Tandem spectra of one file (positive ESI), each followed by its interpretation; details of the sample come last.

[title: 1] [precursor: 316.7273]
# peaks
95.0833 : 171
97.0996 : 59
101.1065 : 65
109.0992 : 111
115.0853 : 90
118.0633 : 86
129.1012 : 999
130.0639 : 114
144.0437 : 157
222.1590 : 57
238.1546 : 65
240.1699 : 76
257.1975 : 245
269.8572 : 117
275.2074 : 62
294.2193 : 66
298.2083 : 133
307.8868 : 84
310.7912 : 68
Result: Fragments with one fitting formula: 115.0853 C5H11N2O+, 101.1065 C5H13N2+, 97.0996 C7H13+. It comes off at 7.0 min.

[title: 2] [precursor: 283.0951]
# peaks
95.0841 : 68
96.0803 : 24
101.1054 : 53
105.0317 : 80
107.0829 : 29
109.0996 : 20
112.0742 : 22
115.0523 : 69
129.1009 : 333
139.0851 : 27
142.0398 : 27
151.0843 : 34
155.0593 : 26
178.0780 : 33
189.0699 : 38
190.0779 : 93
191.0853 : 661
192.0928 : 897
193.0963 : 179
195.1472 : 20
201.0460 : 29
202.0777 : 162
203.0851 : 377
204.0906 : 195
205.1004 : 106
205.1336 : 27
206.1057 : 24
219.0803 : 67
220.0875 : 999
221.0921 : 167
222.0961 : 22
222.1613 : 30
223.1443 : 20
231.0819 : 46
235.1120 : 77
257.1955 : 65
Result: Candidate ion formulas, none certain: C17H15O4+, score 0.85. Under C17H15O4+: peaks explained: 219.0803 C16H11O+, 205.1004 C16H13+, 203.0851 C16H11+, 191.0853 C15H11+, 115.0523 C9H7+, 105.0317 C7H5O+. It comes off at 7.0 min.

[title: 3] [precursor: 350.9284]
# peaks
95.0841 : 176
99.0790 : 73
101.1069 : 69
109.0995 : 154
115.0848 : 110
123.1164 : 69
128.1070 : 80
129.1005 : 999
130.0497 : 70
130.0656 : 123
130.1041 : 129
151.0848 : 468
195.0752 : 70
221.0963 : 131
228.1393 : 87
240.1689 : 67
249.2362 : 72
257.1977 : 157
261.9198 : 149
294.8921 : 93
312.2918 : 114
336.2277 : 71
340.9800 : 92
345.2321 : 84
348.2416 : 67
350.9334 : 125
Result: Fragments with one fitting formula: 123.1164 C9H15+, 115.0848 C5H11N2O+, 101.1069 C5H13N2+. It comes off at 6.9 min.

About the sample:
Species: Xenorhabdus
Acquired on: impact
Study design: UPLC-HRMS screen of 30 entomopathogenic bacterial strains of the genera Xenorhabdus and Photorhabdus. Culture extracts of each strain were measured alongside blanks and medium controls to compare their metabolite profiles.
Preparation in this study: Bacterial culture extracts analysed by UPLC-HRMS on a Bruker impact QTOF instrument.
Dataset: Xenorhabdus Photorhabdus GoetheUni
Tags: Xenorhabdus, Photorhabus
